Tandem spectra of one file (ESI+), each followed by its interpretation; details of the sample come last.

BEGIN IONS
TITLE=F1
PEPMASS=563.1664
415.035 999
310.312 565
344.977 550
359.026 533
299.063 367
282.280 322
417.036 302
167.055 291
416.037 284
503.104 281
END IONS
Likely siloxane background ion. This scan alone may not settle the call. Estimated probability 0.93. Eluted at 8.5 min.

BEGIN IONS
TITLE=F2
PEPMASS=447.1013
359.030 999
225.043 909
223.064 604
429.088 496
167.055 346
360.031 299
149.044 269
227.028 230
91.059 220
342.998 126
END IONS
Likely siloxane background ion. Estimated probability 0.95. Eluted at 8.1 min.

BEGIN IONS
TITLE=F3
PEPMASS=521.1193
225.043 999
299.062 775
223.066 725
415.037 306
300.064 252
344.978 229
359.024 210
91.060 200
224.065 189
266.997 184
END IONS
Likely siloxane background ion. Estimated probability 0.95. Eluted at 8.5 min.

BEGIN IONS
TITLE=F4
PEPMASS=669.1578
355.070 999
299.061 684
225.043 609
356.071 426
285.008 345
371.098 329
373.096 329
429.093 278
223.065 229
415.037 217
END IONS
Likely siloxane background ion. Estimated probability 0.95. Eluted at 8.4 min.

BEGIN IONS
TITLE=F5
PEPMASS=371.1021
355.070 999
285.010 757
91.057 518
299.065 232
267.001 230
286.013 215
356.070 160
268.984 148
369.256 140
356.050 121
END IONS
Likely siloxane background ion. Estimated probability 0.95. Eluted at 8.1 min.

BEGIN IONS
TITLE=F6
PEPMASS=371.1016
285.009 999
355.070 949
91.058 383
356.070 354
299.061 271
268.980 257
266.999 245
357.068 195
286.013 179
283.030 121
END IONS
Likely siloxane background ion. Estimated probability 0.95. Eluted at 8.4 min.

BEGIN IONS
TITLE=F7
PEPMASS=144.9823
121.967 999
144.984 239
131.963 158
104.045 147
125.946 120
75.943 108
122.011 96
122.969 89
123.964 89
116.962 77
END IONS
Likely inorganic or metal-containing ion. Estimated probability 0.80. Eluted at 8.3 min.

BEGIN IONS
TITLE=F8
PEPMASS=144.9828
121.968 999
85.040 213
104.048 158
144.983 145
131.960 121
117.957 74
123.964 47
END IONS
Ion formula probably C5H2N2NaS+. This scan alone may not settle the call. Much of the strong signal is not assigned to this ion. Eluted at 8.2 min.

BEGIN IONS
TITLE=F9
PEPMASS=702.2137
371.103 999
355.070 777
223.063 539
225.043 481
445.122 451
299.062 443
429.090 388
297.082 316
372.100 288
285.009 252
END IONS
Likely siloxane background ion. Estimated probability 0.95. Eluted at 8.0 min.

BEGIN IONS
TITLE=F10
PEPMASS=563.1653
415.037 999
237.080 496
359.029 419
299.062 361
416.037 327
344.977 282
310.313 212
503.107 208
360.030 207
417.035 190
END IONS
Likely siloxane background ion. Estimated probability 0.95. Eluted at 8.5 min.

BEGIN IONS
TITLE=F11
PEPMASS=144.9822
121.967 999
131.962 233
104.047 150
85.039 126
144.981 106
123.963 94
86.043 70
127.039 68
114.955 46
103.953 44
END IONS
Likely inorganic or metal-containing ion. Estimated probability 0.80. Eluted at 8.3 min.

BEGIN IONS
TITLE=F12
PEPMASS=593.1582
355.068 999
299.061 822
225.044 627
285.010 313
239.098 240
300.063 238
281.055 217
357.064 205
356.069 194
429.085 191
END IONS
Likely siloxane background ion. Estimated probability 0.95. Eluted at 8.2 min.

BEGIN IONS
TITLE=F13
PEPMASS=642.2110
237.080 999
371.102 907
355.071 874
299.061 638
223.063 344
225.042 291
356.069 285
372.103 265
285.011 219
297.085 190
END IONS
Likely siloxane background ion. This scan alone may not settle the call. Estimated probability 0.93. Eluted at 8.2 min.

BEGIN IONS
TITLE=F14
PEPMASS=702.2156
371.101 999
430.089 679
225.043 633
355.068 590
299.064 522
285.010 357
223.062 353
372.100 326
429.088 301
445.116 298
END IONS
Likely siloxane background ion. This scan alone may not settle the call. Estimated probability 0.91. Eluted at 8.0 min.

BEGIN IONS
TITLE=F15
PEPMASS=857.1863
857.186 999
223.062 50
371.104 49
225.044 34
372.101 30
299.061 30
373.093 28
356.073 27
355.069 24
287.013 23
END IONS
Likely siloxane background ion. This scan alone may not settle the call. Estimated probability 0.93. Eluted at 8.0 min.

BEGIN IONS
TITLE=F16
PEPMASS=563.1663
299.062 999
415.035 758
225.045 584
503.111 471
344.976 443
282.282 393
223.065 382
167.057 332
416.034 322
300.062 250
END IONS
Likely siloxane background ion. Estimated probability 0.95. Eluted at 8.3 min.

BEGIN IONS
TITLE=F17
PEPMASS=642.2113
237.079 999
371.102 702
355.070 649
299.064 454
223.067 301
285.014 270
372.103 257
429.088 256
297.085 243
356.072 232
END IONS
Likely siloxane background ion. This scan alone may not settle the call. Estimated probability 0.93. Eluted at 8.2 min.

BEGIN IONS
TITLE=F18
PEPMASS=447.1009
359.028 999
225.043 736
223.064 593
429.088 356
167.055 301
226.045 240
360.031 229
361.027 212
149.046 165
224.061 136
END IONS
Likely siloxane background ion. Estimated probability 0.95. Eluted at 8.0 min.

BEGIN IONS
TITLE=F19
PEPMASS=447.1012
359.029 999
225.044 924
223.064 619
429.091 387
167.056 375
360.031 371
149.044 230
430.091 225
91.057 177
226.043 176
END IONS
Likely siloxane background ion. Estimated probability 0.95. Eluted at 8.1 min.

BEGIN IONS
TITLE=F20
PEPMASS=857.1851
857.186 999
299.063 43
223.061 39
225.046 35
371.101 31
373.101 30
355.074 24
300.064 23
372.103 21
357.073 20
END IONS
Likely siloxane background ion. Estimated probability 0.95. Eluted at 8.1 min.

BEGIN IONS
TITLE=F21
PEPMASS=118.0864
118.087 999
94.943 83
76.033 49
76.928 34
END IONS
Ion formula probably C5H12NO2+. This scan alone may not settle the call. Eluted at 8.1 min.

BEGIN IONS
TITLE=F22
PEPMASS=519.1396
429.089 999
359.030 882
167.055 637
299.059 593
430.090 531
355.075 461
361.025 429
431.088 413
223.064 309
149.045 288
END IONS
Likely siloxane background ion. This scan alone may not settle the call. Estimated probability 0.90. Eluted at 8.2 min.

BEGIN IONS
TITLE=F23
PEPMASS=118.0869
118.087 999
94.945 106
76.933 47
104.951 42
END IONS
Ion formula probably C5H12NO2+. Eluted at 8.0 min.

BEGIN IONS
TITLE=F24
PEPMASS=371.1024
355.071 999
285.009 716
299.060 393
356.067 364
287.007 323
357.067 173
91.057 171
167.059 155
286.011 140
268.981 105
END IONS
Likely siloxane background ion. Estimated probability 0.95. Eluted at 8.1 min.

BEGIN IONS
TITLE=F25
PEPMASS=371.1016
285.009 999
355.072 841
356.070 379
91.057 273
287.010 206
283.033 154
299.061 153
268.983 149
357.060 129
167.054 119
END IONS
Likely siloxane background ion. Estimated probability 0.95. Eluted at 8.4 min.

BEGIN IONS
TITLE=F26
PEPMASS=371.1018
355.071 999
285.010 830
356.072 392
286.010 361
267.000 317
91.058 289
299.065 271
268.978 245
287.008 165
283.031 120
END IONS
Likely siloxane background ion. Estimated probability 0.95. Eluted at 8.2 min.

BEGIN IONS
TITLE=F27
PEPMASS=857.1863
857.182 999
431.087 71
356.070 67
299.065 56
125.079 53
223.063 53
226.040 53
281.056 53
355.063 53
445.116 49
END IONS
Likely siloxane background ion. This scan alone may not settle the call. Estimated probability 0.93. Eluted at 8.0 min.

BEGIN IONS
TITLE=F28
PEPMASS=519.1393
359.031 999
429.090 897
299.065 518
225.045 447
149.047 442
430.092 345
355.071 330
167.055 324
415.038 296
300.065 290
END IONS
Likely siloxane background ion. This scan alone may not settle the call. Estimated probability 0.85. Eluted at 8.2 min.

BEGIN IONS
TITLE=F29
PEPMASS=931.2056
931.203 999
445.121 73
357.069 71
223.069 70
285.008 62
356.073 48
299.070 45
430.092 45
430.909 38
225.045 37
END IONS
Likely siloxane background ion. This scan alone may not settle the call. Estimated probability 0.93. Eluted at 8.4 min.

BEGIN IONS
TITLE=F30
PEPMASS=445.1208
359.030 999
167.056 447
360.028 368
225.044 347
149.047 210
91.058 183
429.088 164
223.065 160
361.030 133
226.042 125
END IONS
Likely siloxane background ion. Estimated probability 0.95. Eluted at 8.4 min.

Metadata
MS platform: maXis
Run type: blank
Method: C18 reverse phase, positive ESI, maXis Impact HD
Data set: HMP cultures full set
